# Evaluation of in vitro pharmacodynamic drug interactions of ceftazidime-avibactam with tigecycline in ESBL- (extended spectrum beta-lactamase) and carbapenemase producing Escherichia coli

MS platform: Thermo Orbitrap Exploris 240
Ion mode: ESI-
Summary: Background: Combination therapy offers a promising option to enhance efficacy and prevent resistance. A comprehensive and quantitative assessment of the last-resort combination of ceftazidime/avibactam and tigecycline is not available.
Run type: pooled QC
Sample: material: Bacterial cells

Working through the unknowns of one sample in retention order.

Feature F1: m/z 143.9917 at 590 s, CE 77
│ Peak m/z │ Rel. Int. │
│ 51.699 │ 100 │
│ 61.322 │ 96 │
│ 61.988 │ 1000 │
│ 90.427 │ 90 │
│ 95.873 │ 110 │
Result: Probably not a sample metabolite as such: salt cluster ion, C2H3NO5Na-. This scan alone may not settle the call.

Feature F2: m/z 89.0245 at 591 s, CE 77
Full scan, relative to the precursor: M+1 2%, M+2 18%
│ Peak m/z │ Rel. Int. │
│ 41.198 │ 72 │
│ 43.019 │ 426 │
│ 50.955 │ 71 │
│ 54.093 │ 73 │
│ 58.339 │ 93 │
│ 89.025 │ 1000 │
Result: Ion formula C3H5O3-; adduct and structure open. This scan alone may not settle the call.
Fragment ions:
- 43.019 = C2H3O-
- 89.025 = C3H5O3- (precursor)

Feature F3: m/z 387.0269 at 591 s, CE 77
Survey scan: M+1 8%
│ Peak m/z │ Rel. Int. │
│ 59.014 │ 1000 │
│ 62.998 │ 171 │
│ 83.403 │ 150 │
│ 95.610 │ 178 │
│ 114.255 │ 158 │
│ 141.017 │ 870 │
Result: Probably not a sample metabolite as such: salt cluster ion, C10H15O10Na4-. This scan alone may not settle the call.

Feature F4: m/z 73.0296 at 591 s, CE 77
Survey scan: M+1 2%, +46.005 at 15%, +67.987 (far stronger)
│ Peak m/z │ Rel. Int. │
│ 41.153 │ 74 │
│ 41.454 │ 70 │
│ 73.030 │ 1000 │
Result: Ion formula C3H5O2-; adduct and structure open. This scan alone may not settle the call.

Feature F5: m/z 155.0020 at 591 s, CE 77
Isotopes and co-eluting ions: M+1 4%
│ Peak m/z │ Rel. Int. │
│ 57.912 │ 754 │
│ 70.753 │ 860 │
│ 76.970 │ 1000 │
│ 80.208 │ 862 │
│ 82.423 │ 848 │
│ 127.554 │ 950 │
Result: Ion formula probably C3H7O5S-. This scan alone may not settle the call. Some main peaks are unassigned, so the spectrum may be mixed.

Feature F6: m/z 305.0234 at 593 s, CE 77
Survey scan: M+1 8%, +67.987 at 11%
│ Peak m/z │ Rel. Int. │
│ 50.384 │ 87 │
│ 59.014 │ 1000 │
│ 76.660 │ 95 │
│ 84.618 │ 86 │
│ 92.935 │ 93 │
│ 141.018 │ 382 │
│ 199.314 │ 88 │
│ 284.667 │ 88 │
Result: Probably not a sample metabolite as such: salt cluster ion, C8H12O8Na3-. This scan alone may not settle the call.

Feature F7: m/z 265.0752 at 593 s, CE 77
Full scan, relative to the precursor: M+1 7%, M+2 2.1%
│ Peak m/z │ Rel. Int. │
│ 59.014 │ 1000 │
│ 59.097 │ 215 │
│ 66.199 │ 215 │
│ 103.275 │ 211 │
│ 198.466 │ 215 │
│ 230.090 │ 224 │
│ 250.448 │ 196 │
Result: Ion formula probably C10H17O6S-. This scan alone may not settle the call. Some main peaks are unassigned, so the spectrum may be mixed.

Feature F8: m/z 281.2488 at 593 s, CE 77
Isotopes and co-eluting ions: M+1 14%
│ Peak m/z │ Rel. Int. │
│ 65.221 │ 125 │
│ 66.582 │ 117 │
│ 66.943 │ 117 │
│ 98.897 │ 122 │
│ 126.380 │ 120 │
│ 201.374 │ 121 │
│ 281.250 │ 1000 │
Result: Ion formula C18H33O2-; adduct and structure open. This scan alone may not settle the call.

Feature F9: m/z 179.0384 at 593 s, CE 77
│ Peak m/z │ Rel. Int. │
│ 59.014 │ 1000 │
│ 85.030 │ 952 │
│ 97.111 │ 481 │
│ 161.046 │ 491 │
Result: Likely formula C6H12O4S ([M-H]-, ion C6H11O4S-). The spectrum may be mixed.
Fragment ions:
- 59.014 = C2H3O2-
- 85.030 = C4H5O2-

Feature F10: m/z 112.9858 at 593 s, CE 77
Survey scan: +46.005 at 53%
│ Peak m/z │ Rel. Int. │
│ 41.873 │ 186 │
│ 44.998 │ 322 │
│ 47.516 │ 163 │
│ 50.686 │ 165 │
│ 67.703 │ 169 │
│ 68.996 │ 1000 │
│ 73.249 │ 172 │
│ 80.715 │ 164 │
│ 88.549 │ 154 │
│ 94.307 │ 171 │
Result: [M-H]- of C2HF3O2, probably Trifluoroacetic acid, O=C(O)C(F)(F)F. Some main peaks are unassigned, so the spectrum may be mixed.

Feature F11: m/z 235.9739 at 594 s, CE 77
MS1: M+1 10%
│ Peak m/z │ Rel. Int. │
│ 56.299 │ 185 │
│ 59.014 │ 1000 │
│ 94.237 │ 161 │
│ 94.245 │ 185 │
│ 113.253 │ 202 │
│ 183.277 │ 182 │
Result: Likely inorganic or metal-containing ion. This scan alone may not settle the call.

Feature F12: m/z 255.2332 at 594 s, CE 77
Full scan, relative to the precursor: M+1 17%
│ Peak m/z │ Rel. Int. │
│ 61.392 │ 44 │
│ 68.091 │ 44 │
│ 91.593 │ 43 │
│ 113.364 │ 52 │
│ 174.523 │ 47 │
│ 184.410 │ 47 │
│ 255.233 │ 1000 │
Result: Ion formula C16H31O2-; adduct and structure open. This scan alone may not settle the call.

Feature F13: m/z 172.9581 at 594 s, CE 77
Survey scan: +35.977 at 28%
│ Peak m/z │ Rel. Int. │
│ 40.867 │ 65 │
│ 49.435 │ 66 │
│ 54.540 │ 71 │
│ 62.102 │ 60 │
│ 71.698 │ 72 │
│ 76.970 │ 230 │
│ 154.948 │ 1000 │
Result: Ion formula C2H5O5S2-; adduct and structure open. This scan alone may not settle the call.
Fragment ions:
- 76.970 = CHO2S-
- 154.948 = C2H3O4S2-

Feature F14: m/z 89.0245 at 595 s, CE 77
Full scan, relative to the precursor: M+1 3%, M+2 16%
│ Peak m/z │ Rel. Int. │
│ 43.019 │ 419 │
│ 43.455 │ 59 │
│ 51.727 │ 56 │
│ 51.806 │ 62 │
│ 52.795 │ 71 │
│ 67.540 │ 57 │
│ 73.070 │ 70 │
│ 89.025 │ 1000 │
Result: Ion formula C3H5O3-; adduct and structure open. This scan alone may not settle the call.
Fragment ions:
- 43.019 = C2H3O-
- 89.025 = C3H5O3- (precursor)

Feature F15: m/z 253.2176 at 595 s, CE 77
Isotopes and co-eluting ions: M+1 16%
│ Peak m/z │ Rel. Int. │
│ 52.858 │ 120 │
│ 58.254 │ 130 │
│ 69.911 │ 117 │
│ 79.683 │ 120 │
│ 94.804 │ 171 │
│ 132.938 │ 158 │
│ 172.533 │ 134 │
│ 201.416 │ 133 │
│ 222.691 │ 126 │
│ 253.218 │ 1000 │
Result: Ion formula C16H29O2-; adduct and structure open. This scan alone may not settle the call. Some main peaks are unassigned, so the spectrum may be mixed.
